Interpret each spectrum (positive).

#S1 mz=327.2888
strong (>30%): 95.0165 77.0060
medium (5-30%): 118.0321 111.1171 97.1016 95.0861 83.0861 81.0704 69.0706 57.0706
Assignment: Tentative composition C20H39O3+. This ion alone may not settle the call. Much of the strong signal is not assigned to this ion. Retention time: 929 s.

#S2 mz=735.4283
strong (>30%): 735.4286 [C38H64NaO12+ (precursor)] 347.0946 [C12H20NaO10+]
medium (5-30%): 619.3452 [C32H52NaO10+] 411.3229 349.1102 [C12H22NaO10+]
weak (<5%): 409.3083 [C26H42NaO2+]
Assignment: C38H64NaO12+; most likely C38H64O12 as [M+Na]+. No structure assigned. Retention time: 936 s.

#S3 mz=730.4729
strong (>30%): 589.5555 85.0290 [C4H5O2+] 71.0861 [C5H11+] 57.0705 [C4H9+]
medium (5-30%): 271.2422 [C20H31+] 119.0859 [C9H11+] 109.1016 [C8H13+] 95.0860 [C7H11+] 85.1017 [C6H13+] 81.0704 [C6H9+]
Assignment: Tentative composition C38H68NO12+. Retention time: 936 s.

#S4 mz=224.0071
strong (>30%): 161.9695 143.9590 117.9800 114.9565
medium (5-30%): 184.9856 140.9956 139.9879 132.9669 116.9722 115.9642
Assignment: Reads as inorganic or metal-containing ion. Retention time: 936 s.

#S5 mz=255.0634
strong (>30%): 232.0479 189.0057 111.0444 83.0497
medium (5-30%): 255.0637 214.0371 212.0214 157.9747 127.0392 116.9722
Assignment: By mass alone: 127.0392 C6H7O3+, 111.0444 C6H7O2+, 83.0497 C5H7O+. Retention time: 937 s.

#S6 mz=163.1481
strong (>30%): 163.1480 [C12H19+ (precursor)] 132.0809 130.0652 107.0859 [C8H11+ (loss of C4H8)]
medium (5-30%): 135.1169 [C10H15+ (loss of C2H4)] 121.1014 [C9H13+ (loss of C3H6)] 106.0655 95.0859 [C7H11+ (loss of C5H8)] 93.0703 [C7H9+ (loss of C5H10)] 81.0705 [C6H9+ (loss of C6H10)]
Assignment: Ion formula C12H19+; adduct and structure open. Retention time: 938 s.

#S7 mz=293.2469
strong (>30%): 95.0860 [C7H11+] 81.0705 [C6H9+]
medium (5-30%): 293.2479 [C19H33O2+ (precursor)] 137.1323 [C10H17+] 135.1169 [C10H15+] 123.1171 [C9H15+] 109.1016 [C8H13+] 83.0859 [C6H11+] 69.0704 [C5H9+] 67.0548 [C5H7+]
Assignment: A weak lead: FA 18:3 methyl ester, C19H32O2, [M+H]+. Retention time: 942 s.

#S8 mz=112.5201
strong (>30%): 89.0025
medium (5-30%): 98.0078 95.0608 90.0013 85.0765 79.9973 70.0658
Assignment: Not annotated. Retention time: 942 s.

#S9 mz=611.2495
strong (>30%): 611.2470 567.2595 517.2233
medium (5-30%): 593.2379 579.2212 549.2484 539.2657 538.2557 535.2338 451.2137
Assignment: Candidate ion formulas, none certain: C33H39O11+ (score 0.89, explains 80%). Top candidate: [M+H]+ of C33H38O11. Assuming C33H39O11+: fragment formulas: 593.2379 C33H37O10+, 567.2595 C32H39O9+, 549.2484 C32H37O8+, 539.2657 C31H39O8+, 535.2338 C31H35O8+, 517.2233 C31H33O7+, 451.2137 C27H31O6+. Retention time: 943 s.

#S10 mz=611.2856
strong (>30%): 611.2903 [C35H39N4O6+ (precursor)] 579.2600 [C34H35N4O5+ (loss of CH4O)] 564.2371 [C33H32N4O5+•]
medium (5-30%): 581.2383 580.2681 [C34H36N4O5+•] 549.2496 [C33H33N4O4+ (loss of C2H6O2)] 539.2651 [C32H35N4O4+ (loss of C3H4O2)] 536.2411 490.1952 463.2121 [C28H31O6+]
Assignment: C35H39N4O6+; most likely C35H38N4O6 as [M+H]+. No structure assigned. Likely class: Tetrapyrroles and derivatives. Retention time: 948 s.
Candidates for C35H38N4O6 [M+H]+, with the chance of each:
- CCC1c2cc3[nH]c4c(c3C)C(=O)C(C(=O)OC)c4c3nc(cc4[nH]c(cc(n2)C1C)c(C(C)=O)c4C)C(C)C3CCC(=O)O 6%
- C=Cc1c2[nH]c(c1C)C=C1NC(C3=c4[nH]c(c(C)c4C(=O)C3C(=O)OC)=Cc3[nH]c(c(=CO)c3CC)=C2)C(CCC(=O)O)C1C 5%
- something else 89%

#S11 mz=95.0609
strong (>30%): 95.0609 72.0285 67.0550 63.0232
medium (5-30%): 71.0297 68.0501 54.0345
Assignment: Precursor loses HCN to 68.0501. By mass alone: 68.0501 C4H6N+, 67.0550 C5H7+, 63.0232 C5H3+, 54.0345 C3H4N+. Retention time: 949 s.

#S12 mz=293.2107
strong (>30%): 293.2109 [C18H29O3+ (precursor)] 275.2003 252.0500
medium (5-30%): 133.1012 [C10H13+] 123.0807 [C8H11O+] 109.0650 [C7H9O+] 95.0860 [C7H11+] 93.0704 [C7H9+] 91.0547 [C7H7+] 81.0705 [C6H9+]
Assignment: Ion formula C18H29O3+; adduct and structure open. Retention time: 959 s.

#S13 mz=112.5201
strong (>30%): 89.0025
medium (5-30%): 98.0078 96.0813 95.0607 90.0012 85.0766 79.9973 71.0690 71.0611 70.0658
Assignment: Unassigned. Retention time: 965 s.

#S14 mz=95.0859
strong (>30%): 95.0861 [C7H11+ (precursor)] 67.0549 [C5H7+ (loss of C2H4)]
medium (5-30%): 93.0706 72.0285 68.0502 63.0233 55.0550 [C4H7+ (loss of C3H4)] 54.0346
Assignment: Tentative composition C7H11+. Retention time: 970 s.

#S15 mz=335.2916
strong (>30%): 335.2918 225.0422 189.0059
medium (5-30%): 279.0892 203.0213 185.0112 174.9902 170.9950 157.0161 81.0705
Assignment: By mass alone: 81.0705 C6H9+. Retention time: 971 s.

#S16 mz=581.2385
strong (>30%): 581.2392 [C33H33N4O6+ (precursor)] 563.2286 [C33H31N4O5+ (loss of H2O)]
medium (5-30%): 553.2458 [C32H33N4O5+ (loss of CO)] 537.2491 [C32H33N4O4+ (loss of CO2)] 535.2344 [C32H31N4O4+ (loss of CH2O2)] 519.2329 509.2556 [C31H33N4O3+ (loss of C2O3)] 490.1996 [C27H28N3O6+ (loss of C6H5N)] 481.2603 [C30H33N4O2+ (loss of C3O4)] 463.2496 [C30H31N4O+]
Assignment: C33H33N4O6+; most likely C33H32N4O6 as [M+H]+. No structure assigned. Likely class: Tetrapyrroles and derivatives. Retention time: 973 s.
Candidates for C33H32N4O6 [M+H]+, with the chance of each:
- CCC1=C(C)c2cc3nc(cc4[nH]c(c5c6[nH]c(cc1n2)c(C)c6C(=O)OC5=O)C(CCC(=O)O)C4C)C(C)=C3C(C)=O 14%
- something else 86%

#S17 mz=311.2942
strong (>30%): 311.2958 [C20H39O2+ (precursor)] 216.7465 149.1325 [C11H17+] 109.1017 [C8H13+] 97.1015 [C7H13+] 95.0860 [C7H11+] 81.0706 [C6H9+] 69.0705 [C5H9+]
medium (5-30%): 219.0797 55.0550 [C4H7+]
Assignment: C20H39O2+; most likely C20H38O2 as [M+H]+. No structure assigned. Retention time: 977 s.
Candidates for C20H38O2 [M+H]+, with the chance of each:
- oleyl acetate, CCCCCCCCC=CCCCCCCCCOC(C)=O 36%
- 2-[(9Z,12Z)-octadeca-9,12-dienoxy]ethanol, CCCCCC=CCC=CCCCCCCCCOCCO 9%
- something else 55%

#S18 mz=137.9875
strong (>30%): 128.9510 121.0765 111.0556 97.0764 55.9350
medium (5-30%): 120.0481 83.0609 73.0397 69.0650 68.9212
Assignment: Probably not a sample metabolite as such: iron adduct ion, FeC4H6N2+. Retention time: 977 s.

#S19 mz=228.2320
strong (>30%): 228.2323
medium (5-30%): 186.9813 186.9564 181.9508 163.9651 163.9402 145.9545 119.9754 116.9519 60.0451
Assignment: Reads as inorganic or metal-containing ion. This scan alone may not settle the call. Retention time: 978 s.

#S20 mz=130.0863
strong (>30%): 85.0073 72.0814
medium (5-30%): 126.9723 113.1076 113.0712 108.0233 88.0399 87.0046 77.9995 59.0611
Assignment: C6H12NO2+; most likely C6H11NO2 as [M+H]+. No structure assigned. Retention time: 980 s.

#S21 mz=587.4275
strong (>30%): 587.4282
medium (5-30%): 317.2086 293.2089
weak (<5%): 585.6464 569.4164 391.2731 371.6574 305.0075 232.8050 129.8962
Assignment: Tentative composition C34H60NaO6+. Retention time: 985 s.

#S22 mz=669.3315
strong (>30%): 669.3316 [C34H55O9P2+ (precursor)] 613.2686 [C30H47O9P2+ (loss of C4H8)] 557.2065 [C26H39O9P2+] 369.1825 [C19H30O5P+] 313.1198 [C15H22O5P+] 181.0261 [C5H10O5P+] 83.0497 [C5H7O+]
medium (5-30%): 283.1096 [C14H20O4P+] 227.0467 [C10H12O4P+] 189.0312 [C7H10O4P+]
Assignment: C34H55O9P2+; most likely C34H54O9P2 as [M+H]+. No structure assigned. Retention time: 990 s.
Candidates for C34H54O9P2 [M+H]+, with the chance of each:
- COP(=O)(OCC1(CO)COP(=O)(Oc2ccc(C(C)(C)C)cc2C(C)(C)C)OC1)Oc1ccc(C(C)(C)C)cc1C(C)(C)C (in silico) 19%
- something else 81%

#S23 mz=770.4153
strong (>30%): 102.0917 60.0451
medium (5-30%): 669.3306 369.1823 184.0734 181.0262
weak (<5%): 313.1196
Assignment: By mass alone: 102.0917 C5H12NO+, 60.0451 C2H6NO+. Retention time: 991 s.

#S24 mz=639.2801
strong (>30%): 639.2819 [C36H39N4O7+ (precursor)] 579.2598 [C34H35N4O5+ (loss of C2H4O2)]
medium (5-30%): 566.2521 [C33H34N4O5+•] 565.2467 [C33H33N4O5+ (loss of C3H6O2)] 493.2247 [C30H29N4O3+]
weak (<5%): 607.2558 [C35H35N4O6+ (loss of CH4O)] 564.2364 551.2279 547.2320 507.2405 [C31H31N4O3+]
Assignment: C36H39N4O7+; most likely C36H38N4O7 as [M+H]+. No structure assigned. Likely class: Tetrapyrroles and derivatives. Retention time: 994 s.

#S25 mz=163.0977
strong (>30%): 163.0979 [C8H11N4+ (precursor)] 132.0809 122.0715 [C6H8N3+ (loss of C2H3N)]
medium (5-30%): 146.0714 [C8H8N3+ (loss of NH3)] 136.0871 [C7H10N3+ (loss of HCN)] 130.0653 123.0792 [C6H9N3+•] 120.0809 106.0656 [C7H8N+ (loss of CH3N3)] 54.0345 [C3H4N+]
Assignment: Ion formula C8H11N4+; adduct and structure open. Retention time: 996 s.

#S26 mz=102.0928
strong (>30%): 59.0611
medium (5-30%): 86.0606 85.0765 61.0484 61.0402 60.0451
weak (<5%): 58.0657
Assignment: Precursor loses C3H6 to 60.0451. By mass alone: 86.0606 C4H8NO+, 60.0451 C2H6NO+. Retention time: 1000 s.

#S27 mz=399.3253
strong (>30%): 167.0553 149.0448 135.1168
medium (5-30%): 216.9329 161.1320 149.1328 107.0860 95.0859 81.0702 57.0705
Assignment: Tentative composition C27H43O2+. Retention time: 1002 s.

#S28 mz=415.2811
strong (>30%): 415.2809 [C24H40NaO4+ (precursor)] 299.1982 [C18H28NaO2+]
medium (5-30%): 261.2202 [C16H30NaO+] 247.8472 165.9529 139.0729 [C6H12NaO2+]
weak (<5%): 401.9819 282.9099 145.9679 90.0094
Assignment: Tentative composition C24H40NaO4+. Retention time: 1007 s.

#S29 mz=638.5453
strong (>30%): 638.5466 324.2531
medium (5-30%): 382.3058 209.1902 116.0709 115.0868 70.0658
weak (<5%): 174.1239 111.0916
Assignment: Candidate ion formulas, none certain: C37H72N3O5+ (score 0.22, explains 71%). By mass alone: 174.1239 C7H16N3O2+, 116.0709 C5H10NO2+, 115.0868 C5H11N2O+, 70.0658 C4H8N+. Retention time: 1008 s.

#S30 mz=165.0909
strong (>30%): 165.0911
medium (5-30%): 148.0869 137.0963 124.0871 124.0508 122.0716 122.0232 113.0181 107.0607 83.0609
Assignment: Tentative composition C10H13O2+. The call may need more than this one scan. Retention time: 1010 s.

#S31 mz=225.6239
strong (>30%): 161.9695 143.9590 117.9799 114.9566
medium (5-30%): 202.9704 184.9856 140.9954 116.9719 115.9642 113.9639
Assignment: Reads as inorganic or metal-containing ion. Retention time: 1012 s.

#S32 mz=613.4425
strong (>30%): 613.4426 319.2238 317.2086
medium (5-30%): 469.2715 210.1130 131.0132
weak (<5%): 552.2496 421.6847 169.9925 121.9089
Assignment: Candidate ion formulas, none certain: C33H61N2O8+ (score 0.30, explains 62%). Retention time: 1018 s.

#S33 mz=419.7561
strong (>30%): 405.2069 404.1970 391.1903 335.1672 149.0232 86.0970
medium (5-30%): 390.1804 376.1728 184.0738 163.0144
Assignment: By mass alone: 86.0970 C5H12N+. Retention time: 1025 s.

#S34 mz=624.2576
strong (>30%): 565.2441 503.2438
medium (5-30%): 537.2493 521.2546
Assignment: Candidate ion formulas, none certain: C35H39NNaO8+ (score 0.09, explains 100%). Retention time: 1028 s.

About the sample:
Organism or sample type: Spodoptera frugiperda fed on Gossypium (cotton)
Mass spectrometer: Q Exactive
Preparation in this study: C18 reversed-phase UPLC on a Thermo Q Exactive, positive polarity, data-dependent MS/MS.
Sample: material: larval faeces; method: C18 reversed phase UPLC, positive mode, Q Exactive
Title: Massive Cotton pos gutcontent faeces
